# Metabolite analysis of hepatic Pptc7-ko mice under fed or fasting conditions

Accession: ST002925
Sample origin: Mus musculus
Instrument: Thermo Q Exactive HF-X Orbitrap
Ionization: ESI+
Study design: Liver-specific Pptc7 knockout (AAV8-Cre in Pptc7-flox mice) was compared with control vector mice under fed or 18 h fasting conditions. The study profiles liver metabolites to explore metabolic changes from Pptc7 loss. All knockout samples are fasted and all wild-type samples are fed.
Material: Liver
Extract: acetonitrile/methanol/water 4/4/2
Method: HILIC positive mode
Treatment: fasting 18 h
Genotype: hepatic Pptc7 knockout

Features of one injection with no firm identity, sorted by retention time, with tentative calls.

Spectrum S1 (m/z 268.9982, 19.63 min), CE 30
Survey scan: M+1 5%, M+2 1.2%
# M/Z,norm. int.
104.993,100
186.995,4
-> Probably not a sample metabolite as such: salt cluster ion, C6H9O6Na4+. Estimated probability 0.97.

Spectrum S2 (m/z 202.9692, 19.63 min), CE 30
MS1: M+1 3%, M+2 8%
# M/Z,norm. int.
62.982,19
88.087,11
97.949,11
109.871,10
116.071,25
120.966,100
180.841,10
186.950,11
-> Probably not a sample metabolite as such: salt cluster ion, C2H6O6PNa2+. Estimated probability 0.95.

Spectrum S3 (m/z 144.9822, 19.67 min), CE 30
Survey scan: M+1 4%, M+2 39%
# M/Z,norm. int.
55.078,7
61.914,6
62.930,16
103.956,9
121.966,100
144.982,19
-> Reads as inorganic or metal-containing ion. Estimated probability 0.65.

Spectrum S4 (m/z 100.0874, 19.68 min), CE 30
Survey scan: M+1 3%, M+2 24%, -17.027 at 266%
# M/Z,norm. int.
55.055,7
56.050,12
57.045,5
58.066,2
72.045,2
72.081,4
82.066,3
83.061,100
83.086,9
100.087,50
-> Ion C4H10N3+, likely [M+H]+ of C4H9N3; structure open. Estimated probability 0.80.

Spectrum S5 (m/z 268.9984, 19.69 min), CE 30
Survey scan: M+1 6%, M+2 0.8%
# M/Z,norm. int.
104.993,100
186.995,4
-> Probably not a sample metabolite as such: salt cluster ion, C6H9O6Na4+. Estimated probability 0.97.

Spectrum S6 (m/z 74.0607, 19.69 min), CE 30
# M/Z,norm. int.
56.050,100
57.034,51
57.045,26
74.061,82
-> Best ion formula, uncertain: C3H8NO+. Estimated probability 0.83. The spectrum may be mixed.
Chance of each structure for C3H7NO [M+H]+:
- 2-aminoprop-2-en-1-ol, C=C(N)CO, p=0.09
- N-Methylacetamide, CNC(C)=O, p=0.08
- Propanamide, CCC(N)=O, p=0.07
- Aminoacetone, CC(=O)CN, p=0.06
- 3-aminoprop-2-en-1-ol, NC=CCO, p=0.06
- none of these, p=0.64

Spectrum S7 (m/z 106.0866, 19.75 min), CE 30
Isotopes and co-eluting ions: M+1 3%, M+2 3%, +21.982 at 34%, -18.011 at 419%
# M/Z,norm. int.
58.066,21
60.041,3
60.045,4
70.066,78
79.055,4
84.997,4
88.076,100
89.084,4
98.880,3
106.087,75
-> [M+H]+ of C4H11NO2; best candidate, uncertain: Diethanolamine, OCCNCCO. Estimated probability 0.61.
Chance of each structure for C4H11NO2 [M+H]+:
- Diethanolamine, OCCNCCO, p=0.61
- none of these, p=0.39

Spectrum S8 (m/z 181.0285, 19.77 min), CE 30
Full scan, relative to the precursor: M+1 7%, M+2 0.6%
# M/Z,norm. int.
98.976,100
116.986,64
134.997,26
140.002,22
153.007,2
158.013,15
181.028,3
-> Probably not a sample metabolite as such: calcium adduct ion, CaC6H9N2O2+. Estimated probability 0.89.

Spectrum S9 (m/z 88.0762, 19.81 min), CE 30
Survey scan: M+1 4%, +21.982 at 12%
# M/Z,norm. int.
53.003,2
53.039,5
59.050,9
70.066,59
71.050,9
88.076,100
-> Ion C4H10NO+, likely [M+H]+ of C4H9NO; structure open. Estimated probability 0.87.
Chance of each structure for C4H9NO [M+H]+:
- 3-aminobut-3-en-2-ol, C=C(N)C(C)O, p=0.12
- 1-aminobut-3-en-1-ol, C=CCC(N)O, p=0.04
- 2-methylazetidin-2-ol, CC1(O)CCN1, p=0.04
- none of these, p=0.80

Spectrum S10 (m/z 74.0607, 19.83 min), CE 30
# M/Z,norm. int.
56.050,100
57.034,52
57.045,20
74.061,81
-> Best ion formula, uncertain: C3H8NO+. Estimated probability 0.83. The spectrum may be mixed.
Chance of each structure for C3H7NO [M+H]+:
- 2-aminoprop-2-en-1-ol, C=C(N)CO, p=0.09
- N-Methylacetamide, CNC(C)=O, p=0.08
- Propanamide, CCC(N)=O, p=0.07
- Aminoacetone, CC(=O)CN, p=0.06
- 3-aminoprop-2-en-1-ol, NC=CCO, p=0.06
- none of these, p=0.64

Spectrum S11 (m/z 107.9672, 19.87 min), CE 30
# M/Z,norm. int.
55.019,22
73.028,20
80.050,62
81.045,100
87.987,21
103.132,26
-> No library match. No formula scored well.

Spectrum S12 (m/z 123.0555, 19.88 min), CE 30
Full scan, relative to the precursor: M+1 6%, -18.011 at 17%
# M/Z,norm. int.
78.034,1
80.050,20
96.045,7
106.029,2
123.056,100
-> [M+H]+ of C6H6N2O; best candidate, uncertain: Nicotinamide, NC(=O)c1cccnc1. Class: Pyridines and derivatives. Estimated probability 0.65.
Chance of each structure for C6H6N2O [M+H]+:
- Nicotinamide, NC(=O)c1cccnc1, p=0.65
- none of these, p=0.35

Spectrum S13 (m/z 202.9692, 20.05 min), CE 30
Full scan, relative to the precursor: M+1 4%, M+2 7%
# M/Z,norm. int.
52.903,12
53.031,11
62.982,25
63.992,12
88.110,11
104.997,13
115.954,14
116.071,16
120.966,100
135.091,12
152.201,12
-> Reads as inorganic or metal-containing ion. Estimated probability 0.80.

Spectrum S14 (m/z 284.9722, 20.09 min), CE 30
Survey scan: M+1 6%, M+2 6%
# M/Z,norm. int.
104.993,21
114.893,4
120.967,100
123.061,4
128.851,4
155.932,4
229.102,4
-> Probably not a sample metabolite as such: salt cluster ion, C4H9O8PNa3+. Estimated probability 0.97.

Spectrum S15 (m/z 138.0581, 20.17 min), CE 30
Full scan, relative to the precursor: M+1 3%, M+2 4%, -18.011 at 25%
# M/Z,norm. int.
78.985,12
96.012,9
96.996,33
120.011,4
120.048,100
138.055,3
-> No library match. No formula scored well. Precursor loses H2O to 120.048, C3H9N to 78.985.

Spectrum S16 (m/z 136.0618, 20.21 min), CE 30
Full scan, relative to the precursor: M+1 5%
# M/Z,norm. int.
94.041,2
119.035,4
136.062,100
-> Composition C5H6N5+; not identified further. Estimated probability 1.00.

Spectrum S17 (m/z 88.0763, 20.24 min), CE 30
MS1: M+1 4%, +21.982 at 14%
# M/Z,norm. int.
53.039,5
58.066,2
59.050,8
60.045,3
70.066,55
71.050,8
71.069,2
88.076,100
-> Ion C4H10NO+, likely [M+H]+ of C4H9NO; structure open. Estimated probability 0.87.
Chance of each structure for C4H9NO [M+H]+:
- 3-aminobut-3-en-2-ol, C=C(N)C(C)O, p=0.12
- 1-aminobut-3-en-1-ol, C=CCC(N)O, p=0.04
- 2-methylazetidin-2-ol, CC1(O)CCN1, p=0.04
- none of these, p=0.80

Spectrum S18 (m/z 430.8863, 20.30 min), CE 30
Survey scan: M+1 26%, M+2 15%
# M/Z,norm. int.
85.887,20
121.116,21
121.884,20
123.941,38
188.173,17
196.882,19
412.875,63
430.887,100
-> Reads as inorganic or metal-containing ion. Estimated probability 0.65.

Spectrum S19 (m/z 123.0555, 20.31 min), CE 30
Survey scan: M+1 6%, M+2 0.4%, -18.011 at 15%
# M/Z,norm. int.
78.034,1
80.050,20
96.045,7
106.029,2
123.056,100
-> [M+H]+ of C6H6N2O; best candidate, uncertain: Nicotinamide, NC(=O)c1cccnc1. Class: Pyridines and derivatives. Estimated probability 0.65.
Chance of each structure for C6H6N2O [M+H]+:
- Nicotinamide, NC(=O)c1cccnc1, p=0.65
- none of these, p=0.35
